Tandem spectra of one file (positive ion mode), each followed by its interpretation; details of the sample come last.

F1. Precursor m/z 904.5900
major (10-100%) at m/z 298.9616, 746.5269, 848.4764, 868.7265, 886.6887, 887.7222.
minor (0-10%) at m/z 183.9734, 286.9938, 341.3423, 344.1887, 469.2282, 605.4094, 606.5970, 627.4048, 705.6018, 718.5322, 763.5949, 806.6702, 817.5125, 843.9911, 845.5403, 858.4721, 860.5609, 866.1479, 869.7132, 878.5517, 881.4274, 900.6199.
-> Ion formula probably C47H87NO13P+. This scan alone may not settle the call. Some main peaks are unassigned, so the spectrum may be mixed. Eluted at 30.0 min.

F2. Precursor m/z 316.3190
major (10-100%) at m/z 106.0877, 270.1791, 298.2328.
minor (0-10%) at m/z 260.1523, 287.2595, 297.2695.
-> Ion formula probably C19H42NO2+. This scan alone may not settle the call. Eluted at 30.0 min.

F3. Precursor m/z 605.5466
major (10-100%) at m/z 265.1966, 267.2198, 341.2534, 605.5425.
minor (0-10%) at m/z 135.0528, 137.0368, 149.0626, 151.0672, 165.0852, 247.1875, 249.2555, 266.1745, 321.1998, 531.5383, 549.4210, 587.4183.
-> The ion is C39H73O4+. This scan alone may not settle the call. Eluted at 30.2 min.

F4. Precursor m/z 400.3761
major (10-100%) at m/z 129.0025, 298.2741 [C18H36NO2+].
minor (0-10%) at m/z 345.1375.
-> Ion formula probably C24H50NO3+. This scan alone may not settle the call. Eluted at 30.2 min.

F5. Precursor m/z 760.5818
major (10-100%) at m/z 184.0121, 506.4229, 522.3311, 575.4952 [C37H67O4+], 606.5599 [C35H77NO4P+], 619.5582, 742.5630 [C42H81NO7P+ (loss of H2O)], 743.5183.
minor (0-10%) at m/z 339.2695 [C24H35O+], 605.5643 [C36H78O4P+].
-> Likely the lipid PE 37:1 (C42H82NO8P, [M+H]+). Eluted at 30.4 min.

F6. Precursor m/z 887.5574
major (10-100%) at m/z 282.9694, 605.5505 [C39H73O4+], 627.5455, 869.5353.
minor (0-10%) at m/z 341.2581, 343.2729.
-> Likely the lipid PI 38:4 (C47H83O13P, [M+H]+). This scan alone may not settle the call. Eluted at 30.4 min.

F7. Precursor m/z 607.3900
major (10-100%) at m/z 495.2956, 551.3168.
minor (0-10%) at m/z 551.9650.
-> Ion formula probably C38H56O4P+. This scan alone may not settle the call. Some main peaks are unassigned, so the spectrum may be mixed. Eluted at 30.6 min.

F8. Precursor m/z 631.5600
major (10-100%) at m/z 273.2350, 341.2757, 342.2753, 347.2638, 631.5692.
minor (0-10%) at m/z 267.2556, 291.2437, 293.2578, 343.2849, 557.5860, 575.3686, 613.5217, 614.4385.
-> Ion formula probably C41H75O4+. This scan alone may not settle the call. Some main peaks are unassigned, so the spectrum may be mixed. Eluted at 30.7 min.

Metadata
Organism: Homo sapiens
Acquired on: LTQ Orbitrap Velos
Preparation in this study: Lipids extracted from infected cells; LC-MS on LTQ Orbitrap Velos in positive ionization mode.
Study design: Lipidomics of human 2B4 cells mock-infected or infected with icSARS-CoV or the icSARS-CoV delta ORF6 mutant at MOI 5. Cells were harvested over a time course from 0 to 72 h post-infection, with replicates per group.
Sample: treatment: mock infection; method: lipidomics, positive ionization, LTQ Orbitrap Velos; time: 12 h post-infection; material: cells; strain: 2B4; dose: MOI 5
Project: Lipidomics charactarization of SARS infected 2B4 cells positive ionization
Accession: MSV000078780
